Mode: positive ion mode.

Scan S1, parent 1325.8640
84.045/0.030
126.055/0.169 = C6H8NO2+
138.055/0.125 = C7H8NO2+
144.065/0.039
163.060/0.020
168.065/0.129 = C8H10NO3+
184.073/0.051
186.076/0.135 = C8H12NO4+
204.086/0.550 = C8H14NO5+
250.253/0.201 = C17H32N+
252.268/0.075 = C17H34N+
264.268/1.000 = C18H34N+
268.263/0.030
282.278/0.117 = C18H36NO+
354.374/0.035
366.139/0.158 = C14H24NO10+
588.609/0.049
600.606/0.233
602.627/0.042
618.617/0.838
780.668/0.079
942.722/0.120
1104.776/0.148 = C59H110NO17+
1307.836/0.034
Interpretation: Tentatively GA1 d18:1/23:0, CCCCCCCCCCCCCC=CC(O)C(COC1OC(CO)C(OC2OC(CO)C(OC3OC(CO)C(O)C(OC4OC(CO)C(O)C(O)C4O)C3NC(C)=O)C(O)C2O)C(O)C1O)NC(=O)CCCCCCCCCCCCCCCCCCCCCC or a related isomer (C67H124N2O23, [M+H]+). (p = 0.52). Elutes at 12.6 min. Collision energy 25.
Ranked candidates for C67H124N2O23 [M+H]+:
  Gb4Cer d18:1/23:0, CCCCCCCCCCCCCC=CC(O)C(COC1OC(CO)C(OC2OC(CO)C(OC3OC(CO)C(O)C(OC4OC(CO)C(O)C(O)C4NC(C)=O)C3O)C(O)C2O)C(O)C1O)NC(=O)CCCCCCCCCCCCCCCCCCCCCC: 18%
  iGb4Cer d18:1/23:0, CCCCCCCCCCCCCC=CC(O)C(COC1OC(CO)C(OC2OC(CO)C(O)C(OC3OC(CO)C(O)C(OC4OC(CO)C(O)C(O)C4NC(C)=O)C3O)C2O)C(O)C1O)NC(=O)CCCCCCCCCCCCCCCCCCCCCC: 15%
  GA1 d18:1/23:0, CCCCCCCCCCCCCC=CC(O)C(COC1OC(CO)C(OC2OC(CO)C(OC3OC(CO)C(O)C(OC4OC(CO)C(O)C(O)C4O)C3NC(C)=O)C(O)C2O)C(O)C1O)NC(=O)CCCCCCCCCCCCCCCCCCCCCC: 4%
  other: 63%

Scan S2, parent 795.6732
86.097/0.057 = C5H12N+
104.107/0.023
125.000/0.022
184.073/1.000 = C5H15NO4P+
264.268/0.073 = C18H34N+
612.607/0.047 = C42H78NO+
795.672/0.125 = precursor
Interpretation: Tentative composition C47H92N2O5P+. This ion alone may not settle the call. (p = 0.51). Elutes at 12.7 min. Collision energy 25.

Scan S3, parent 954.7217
252.268/0.108 = C17H34N+
264.268/1.000 = C18H34N+
282.279/0.102 = C18H36NO+
600.606/0.034
612.606/0.150
614.622/0.076 = C42H80NO+
630.617/0.161 = C42H80NO2+
954.721/0.269 = precursor
Interpretation: Tentatively the lipid Hex2Cer 42:2;O2 (C54H101NO13, [M+H-H2O]+). (p = 0.60). Elutes at 12.7 min. Collision energy 25.

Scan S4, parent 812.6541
86.097/0.042 = C5H12N+
184.073/1.000 = C5H15NO4P+
Interpretation: Tentative composition C47H91NO7P+. Elutes at 12.7 min. Collision energy 25.

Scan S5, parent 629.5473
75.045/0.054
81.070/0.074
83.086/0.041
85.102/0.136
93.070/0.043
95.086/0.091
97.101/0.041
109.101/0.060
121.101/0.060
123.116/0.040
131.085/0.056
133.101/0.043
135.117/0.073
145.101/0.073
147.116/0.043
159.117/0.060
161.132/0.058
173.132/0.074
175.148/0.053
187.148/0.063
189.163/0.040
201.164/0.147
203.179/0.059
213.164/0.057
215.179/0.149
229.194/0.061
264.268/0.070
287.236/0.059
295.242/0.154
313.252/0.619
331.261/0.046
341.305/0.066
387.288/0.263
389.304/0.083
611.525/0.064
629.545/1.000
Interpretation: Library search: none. Ranked ion formulas (unconfirmed): C41H73O4+ (80% of fragment height). Small ions: 161.132 C12H17+, 159.117 C12H15+, 145.101 C11H13+, 135.117 C10H15+, 131.085 C10H11+, 121.101 C9H13+, 109.101 C8H13+, 97.101 C7H13+, 95.086 C7H11+, 93.070 C7H9+, 85.102 C6H13+, 83.086 C6H11+, 81.070 C6H9+, 75.045 C3H7O2+. Elutes at 12.7 min. Collision energy 25.

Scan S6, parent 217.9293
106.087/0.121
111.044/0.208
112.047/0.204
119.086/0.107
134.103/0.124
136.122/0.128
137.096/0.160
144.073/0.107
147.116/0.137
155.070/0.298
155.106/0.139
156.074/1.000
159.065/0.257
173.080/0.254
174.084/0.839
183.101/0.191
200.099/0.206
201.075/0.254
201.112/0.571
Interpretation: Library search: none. Formula: undetermined. Elutes at 12.7 min. Collision energy 25.

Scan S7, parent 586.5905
236.237/0.029
264.268/1.000 = C18H34N+
313.273/0.076
551.502/0.051
586.591/0.167 = precursor
Interpretation: Ion C40H76NO+, likely [M+H-2H2O]+ of C40H79NO3; structure open. (p = 0.85). Elutes at 12.7 min. Collision energy 25.

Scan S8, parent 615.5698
79.055/0.160 = C6H7+
81.070/0.584 = C6H9+
83.086/0.349 = C6H11+
85.102/0.083 = C6H13+
91.054/0.045 = C7H7+
93.070/0.277 = C7H9+
95.086/0.653 = C7H11+
97.065/0.325 = C6H9O+
97.101/0.328 = C7H13+
107.086/0.237 = C8H11+
109.101/0.394 = C8H13+
111.117/0.121 = C8H15+
119.085/0.044 = C9H11+
121.101/0.430 = C9H13+
123.117/0.187 = C9H15+
125.096/0.044 = C8H13O+
133.101/0.066 = C10H13+
135.117/0.339 = C10H15+
137.132/0.083 = C10H17+
147.116/0.052 = C11H15+
149.132/0.132 = C11H17+
161.132/0.054 = C12H17+
175.148/0.048 = C13H19+
219.211/0.053 = C16H27+
250.253/0.078
251.256/0.051
261.257/0.063 = C19H33+
262.252/0.064
264.268/0.051
265.273/0.070
266.282/0.100
267.286/0.073
279.268/1.000 = C19H35O+
307.298/0.114
597.566/0.078
615.574/0.217 = precursor
Interpretation: Tentative composition C41H75O3+. (p = 0.52). Elutes at 12.7 min. Collision energy 25.
Ranked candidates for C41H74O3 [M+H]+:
  CCCCCC=CCC=CCCCCCCCCC1(CCCCCCCCC=CCC=CCCCCC)OCC(CCO)O1: 41%
  other: 59%

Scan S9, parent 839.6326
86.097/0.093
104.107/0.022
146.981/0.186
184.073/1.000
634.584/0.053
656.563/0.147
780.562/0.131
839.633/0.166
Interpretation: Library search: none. Formula: undetermined. Small ions: 86.097 C5H12N+. The spectrum may be mixed. Elutes at 12.7 min. Collision energy 25.

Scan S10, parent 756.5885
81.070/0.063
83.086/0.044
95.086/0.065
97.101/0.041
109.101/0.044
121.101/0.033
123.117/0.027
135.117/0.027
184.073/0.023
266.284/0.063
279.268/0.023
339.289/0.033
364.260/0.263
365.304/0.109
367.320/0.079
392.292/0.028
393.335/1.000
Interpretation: Composition C43H83NO7P+; not identified further. Elutes at 12.8 min. Collision energy 25.

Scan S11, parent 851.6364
86.097/0.250 = C5H12N+
162.955/0.497 = C2H5KO4P+
184.073/1.000
185.076/0.115
668.573/0.133
792.565/0.816 = C44H84KNO6P+
851.641/0.487 = precursor
Interpretation: Tentatively the lipid SM 42:2;O2 (C47H93N2O6P, [M+K]+). This ion alone may not settle the call. (p = 0.67). Elutes at 12.8 min. Collision energy 25.

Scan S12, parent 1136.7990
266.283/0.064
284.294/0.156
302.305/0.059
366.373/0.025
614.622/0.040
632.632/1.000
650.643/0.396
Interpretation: Composition C60H114NO18+; not identified further. Elutes at 12.8 min. Collision energy 25.

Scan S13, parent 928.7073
236.237/0.065 = C16H30N+
252.268/0.108 = C17H34N+
264.268/1.000 = C18H34N+
282.279/0.099 = C18H36NO+
340.357/0.028
574.590/0.036
586.591/0.144 = C40H76NO+
588.606/0.083 = C40H78NO+
604.601/0.170 = C40H78NO2+
928.706/0.265 = precursor
Interpretation: Tentatively the lipid Hex2Cer 40:1;O2 (C52H99NO13, [M+H-H2O]+). (p = 0.69). Elutes at 12.8 min. Collision energy 25.

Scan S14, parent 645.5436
81.070/0.238 = C6H9+
83.086/0.119 = C6H11+
85.102/0.111 = C6H13+
93.070/0.059 = C7H9+
95.086/0.306 = C7H11+
97.102/0.134 = C7H13+
107.086/0.043 = C8H11+
109.101/0.169 = C8H13+
111.117/0.064 = C8H15+
119.085/0.082 = C9H11+
121.101/0.125 = C9H13+
123.117/0.115 = C9H15+
133.101/0.094 = C10H13+
135.117/0.065 = C10H15+
137.132/0.064 = C10H17+
147.116/0.041 = C11H15+
161.132/0.066 = C12H17+
171.117/0.063 = C13H15+
175.148/0.115 = C13H19+
185.132/0.077 = C14H17+
187.149/0.041 = C14H19+
189.163/0.206 = C14H21+
199.147/0.058
203.146/0.041
203.179/0.294 = C15H23+
245.226/0.091 = C18H29+
259.208/0.043
259.243/0.155
264.267/0.067
265.272/0.047
267.266/0.049
269.226/0.471 = C20H29+
287.236/1.000 = C20H31O+
341.304/0.720 = C21H41O3+
361.272/0.152
627.528/0.063
Interpretation: Ion C41H73O5+, likely [M+H]+ of C41H72O5; structure open. Likely class: Glycerolipids. (p = 0.95). Elutes at 12.8 min. Collision energy 25.

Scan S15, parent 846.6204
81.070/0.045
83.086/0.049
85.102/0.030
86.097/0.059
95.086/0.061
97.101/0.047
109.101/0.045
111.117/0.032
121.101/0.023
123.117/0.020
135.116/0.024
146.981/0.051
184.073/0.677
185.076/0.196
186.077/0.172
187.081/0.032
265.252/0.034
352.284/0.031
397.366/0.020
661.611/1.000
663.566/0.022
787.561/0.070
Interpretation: Tentative composition C46H89NO10P+. Elutes at 12.8 min. Collision energy 25.

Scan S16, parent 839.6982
86.097/0.078 = C5H12N+
146.981/0.160
184.073/1.000 = C5H15NO4P+
634.583/0.053
656.564/0.134
780.558/0.110
Interpretation: Ion C49H96N2O6P+, likely [M+H]+ of C49H95N2O6P; structure open. (p = 0.82). Elutes at 12.8 min. Collision energy 25.

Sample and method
Organism or sample type: Homo sapiens
Acquired on: ABI Sciex 6600 TripleTOF
Study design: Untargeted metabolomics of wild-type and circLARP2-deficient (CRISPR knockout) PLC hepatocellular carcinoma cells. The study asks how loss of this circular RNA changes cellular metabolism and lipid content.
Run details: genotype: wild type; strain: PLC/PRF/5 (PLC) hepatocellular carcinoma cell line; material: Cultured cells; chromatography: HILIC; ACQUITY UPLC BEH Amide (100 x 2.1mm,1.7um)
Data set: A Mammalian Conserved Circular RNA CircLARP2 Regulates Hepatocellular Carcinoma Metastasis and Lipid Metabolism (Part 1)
